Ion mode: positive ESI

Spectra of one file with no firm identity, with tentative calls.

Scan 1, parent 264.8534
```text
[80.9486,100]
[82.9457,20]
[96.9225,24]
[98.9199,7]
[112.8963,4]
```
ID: Likely inorganic or metal-containing ion.

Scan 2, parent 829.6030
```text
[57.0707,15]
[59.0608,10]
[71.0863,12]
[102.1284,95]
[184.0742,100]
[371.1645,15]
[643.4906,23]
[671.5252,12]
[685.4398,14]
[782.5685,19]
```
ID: Tentative composition C45H86N2O9P+.
Peaks: 57.0707 C4H9+; 59.0608 C2H7N2+; 71.0863 C5H11+; 102.1284 C6H16N+; 184.0742 C5H15NO4P+; 371.1645 C25H23O3+; 671.5252 C42H71O6+; 782.5685 C44H81NO8P+ (CH5NO lost)

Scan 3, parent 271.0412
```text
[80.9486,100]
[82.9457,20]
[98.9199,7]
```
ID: Likely inorganic or metal-containing ion.

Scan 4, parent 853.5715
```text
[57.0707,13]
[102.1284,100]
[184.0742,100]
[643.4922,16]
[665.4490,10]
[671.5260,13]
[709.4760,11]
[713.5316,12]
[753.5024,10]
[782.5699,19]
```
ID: Tentatively the lipid PC 38:7;O2 (C46H78NO10P, [M+NH4]+).
Peaks: 57.0707 C4H9+; 102.1284 C6H16N+; 184.0742 C5H15NO4P+; 665.4490 C33H66N2O9P+; 709.4760 C35H70N2O10P+; 782.5699 C44H81NO8P+ (C2HNO2 lost)

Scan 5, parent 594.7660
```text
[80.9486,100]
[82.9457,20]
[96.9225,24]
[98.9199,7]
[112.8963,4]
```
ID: Likely inorganic or metal-containing ion.

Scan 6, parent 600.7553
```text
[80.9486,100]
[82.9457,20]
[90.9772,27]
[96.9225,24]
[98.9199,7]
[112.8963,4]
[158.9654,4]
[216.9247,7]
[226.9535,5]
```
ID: Likely inorganic or metal-containing ion.

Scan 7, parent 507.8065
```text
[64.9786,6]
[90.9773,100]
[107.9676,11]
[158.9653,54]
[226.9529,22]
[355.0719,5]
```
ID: Likely inorganic or metal-containing ion.

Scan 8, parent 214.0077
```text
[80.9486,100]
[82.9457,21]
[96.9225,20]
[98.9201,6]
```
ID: Likely inorganic or metal-containing ion.

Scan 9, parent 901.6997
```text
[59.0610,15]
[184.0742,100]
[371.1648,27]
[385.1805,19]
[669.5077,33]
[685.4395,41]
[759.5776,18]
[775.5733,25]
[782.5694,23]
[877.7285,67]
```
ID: Probably PC 42:3;O, C50H94NO9P, as [M+NH4]+.

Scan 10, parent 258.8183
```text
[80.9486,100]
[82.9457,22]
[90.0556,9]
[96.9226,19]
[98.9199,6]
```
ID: Likely inorganic or metal-containing ion.

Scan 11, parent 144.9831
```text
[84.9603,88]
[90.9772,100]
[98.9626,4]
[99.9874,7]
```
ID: Likely inorganic or metal-containing ion.

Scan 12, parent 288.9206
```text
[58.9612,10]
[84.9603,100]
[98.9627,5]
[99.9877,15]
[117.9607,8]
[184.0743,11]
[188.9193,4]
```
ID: Likely inorganic or metal-containing ion.

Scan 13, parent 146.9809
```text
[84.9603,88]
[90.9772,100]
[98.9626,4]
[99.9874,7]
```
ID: Likely inorganic or metal-containing ion.

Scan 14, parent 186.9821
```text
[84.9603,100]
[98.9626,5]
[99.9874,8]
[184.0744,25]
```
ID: Likely inorganic or metal-containing ion.

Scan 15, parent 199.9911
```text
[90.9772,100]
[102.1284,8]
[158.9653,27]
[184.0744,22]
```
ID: Likely inorganic or metal-containing ion.

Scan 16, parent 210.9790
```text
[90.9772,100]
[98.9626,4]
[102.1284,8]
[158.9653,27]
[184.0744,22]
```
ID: Likely inorganic or metal-containing ion.

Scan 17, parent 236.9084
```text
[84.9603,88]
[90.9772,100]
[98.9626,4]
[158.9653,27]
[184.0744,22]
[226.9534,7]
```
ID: Likely inorganic or metal-containing ion.

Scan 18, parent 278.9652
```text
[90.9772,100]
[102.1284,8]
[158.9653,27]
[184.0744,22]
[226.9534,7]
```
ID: Likely inorganic or metal-containing ion.

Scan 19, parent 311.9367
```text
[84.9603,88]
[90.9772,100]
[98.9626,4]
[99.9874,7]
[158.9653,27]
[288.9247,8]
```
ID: Likely inorganic or metal-containing ion.

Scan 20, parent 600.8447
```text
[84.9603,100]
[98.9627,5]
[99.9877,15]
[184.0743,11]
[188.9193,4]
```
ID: Likely inorganic or metal-containing ion.

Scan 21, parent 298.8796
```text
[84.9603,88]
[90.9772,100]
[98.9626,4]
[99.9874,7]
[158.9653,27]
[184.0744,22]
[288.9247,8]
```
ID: Likely inorganic or metal-containing ion.

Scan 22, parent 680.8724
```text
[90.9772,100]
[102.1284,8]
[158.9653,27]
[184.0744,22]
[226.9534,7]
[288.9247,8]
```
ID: Likely inorganic or metal-containing ion.

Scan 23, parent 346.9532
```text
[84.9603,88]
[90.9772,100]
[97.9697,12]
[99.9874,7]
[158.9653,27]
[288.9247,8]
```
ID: Likely inorganic or metal-containing ion.

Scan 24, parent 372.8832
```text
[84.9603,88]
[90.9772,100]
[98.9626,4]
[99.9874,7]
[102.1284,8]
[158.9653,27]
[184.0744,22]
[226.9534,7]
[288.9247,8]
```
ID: Likely inorganic or metal-containing ion.

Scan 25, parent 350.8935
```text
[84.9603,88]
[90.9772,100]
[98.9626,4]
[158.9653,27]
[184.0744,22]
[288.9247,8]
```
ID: Likely inorganic or metal-containing ion.

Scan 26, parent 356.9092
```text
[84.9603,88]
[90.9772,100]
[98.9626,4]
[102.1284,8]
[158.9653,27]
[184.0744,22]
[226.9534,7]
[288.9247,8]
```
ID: Likely inorganic or metal-containing ion.

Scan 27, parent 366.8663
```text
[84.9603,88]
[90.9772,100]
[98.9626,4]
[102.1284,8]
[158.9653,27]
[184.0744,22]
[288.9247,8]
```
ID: Likely inorganic or metal-containing ion.

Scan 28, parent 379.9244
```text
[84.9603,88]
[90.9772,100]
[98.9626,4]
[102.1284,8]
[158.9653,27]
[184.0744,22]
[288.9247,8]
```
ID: Likely inorganic or metal-containing ion.

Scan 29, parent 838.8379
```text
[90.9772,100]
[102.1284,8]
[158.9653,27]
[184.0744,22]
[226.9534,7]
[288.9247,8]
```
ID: Reads as salt cluster ion (C12H12O24Na13+).

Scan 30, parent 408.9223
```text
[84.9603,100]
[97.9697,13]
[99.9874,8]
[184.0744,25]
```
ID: Likely inorganic or metal-containing ion.
